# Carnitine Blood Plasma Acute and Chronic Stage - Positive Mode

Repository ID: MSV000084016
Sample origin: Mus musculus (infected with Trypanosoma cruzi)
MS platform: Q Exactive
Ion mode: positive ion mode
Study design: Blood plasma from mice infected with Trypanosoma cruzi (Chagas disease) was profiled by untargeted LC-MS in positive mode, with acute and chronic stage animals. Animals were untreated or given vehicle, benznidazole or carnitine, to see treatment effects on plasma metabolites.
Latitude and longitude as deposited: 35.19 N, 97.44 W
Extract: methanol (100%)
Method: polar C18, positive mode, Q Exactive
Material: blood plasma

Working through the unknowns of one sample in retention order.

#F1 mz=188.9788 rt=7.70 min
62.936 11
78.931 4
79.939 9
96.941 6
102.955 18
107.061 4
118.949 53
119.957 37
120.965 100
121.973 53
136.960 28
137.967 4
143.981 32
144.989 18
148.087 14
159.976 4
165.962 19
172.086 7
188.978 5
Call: Likely inorganic or metal-containing ion.

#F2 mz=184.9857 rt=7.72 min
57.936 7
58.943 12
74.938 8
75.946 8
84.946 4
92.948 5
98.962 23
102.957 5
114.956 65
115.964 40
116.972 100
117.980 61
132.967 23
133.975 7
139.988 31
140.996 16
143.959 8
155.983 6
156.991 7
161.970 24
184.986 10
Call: Likely inorganic or metal-containing ion.

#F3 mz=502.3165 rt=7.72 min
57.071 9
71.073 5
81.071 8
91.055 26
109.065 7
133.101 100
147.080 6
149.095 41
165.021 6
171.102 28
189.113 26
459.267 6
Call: [M+NH4]+ of C29H40O6, probably CCCc1ccc(C2OC(C(O)CO)C3OC(c4ccc(CCC)cc4)OC(CCC)C3O2)cc1. Class: Benzene and substituted derivatives.
Peak assignments: 189.113 C9H17O4+ | 171.102 C9H15O3+ | 147.080 C10H11O+ | 133.101 C10H13+ | 109.065 C7H9O+ | 91.055 C7H7+ benzyl/tropylium | 81.071 C6H9+ | 57.071 C4H9+
Chance of each structure for C29H40O6 [M+NH4]+: CCCc1ccc(C2OC(C(O)CO)C3OC(c4ccc(CCC)cc4)OC(CCC)C3O2)cc1 80% | something else 20%

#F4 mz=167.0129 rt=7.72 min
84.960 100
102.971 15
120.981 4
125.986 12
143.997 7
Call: Likely inorganic or metal-containing ion.

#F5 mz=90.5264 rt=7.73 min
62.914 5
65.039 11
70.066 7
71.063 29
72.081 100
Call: Formula: undetermined. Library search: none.

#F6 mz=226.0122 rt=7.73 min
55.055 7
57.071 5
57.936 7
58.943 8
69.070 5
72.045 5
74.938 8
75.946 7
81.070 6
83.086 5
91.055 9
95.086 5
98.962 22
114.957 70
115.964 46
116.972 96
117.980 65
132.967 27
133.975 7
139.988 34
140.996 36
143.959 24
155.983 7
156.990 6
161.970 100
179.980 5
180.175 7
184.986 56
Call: Likely inorganic or metal-containing ion.

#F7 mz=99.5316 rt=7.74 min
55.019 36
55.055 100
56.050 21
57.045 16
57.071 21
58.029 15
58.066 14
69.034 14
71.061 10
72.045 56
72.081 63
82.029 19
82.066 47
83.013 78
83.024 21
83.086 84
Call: Formula: undetermined. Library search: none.

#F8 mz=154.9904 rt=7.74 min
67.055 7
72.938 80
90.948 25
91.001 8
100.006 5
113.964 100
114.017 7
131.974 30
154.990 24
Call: Likely inorganic or metal-containing ion.
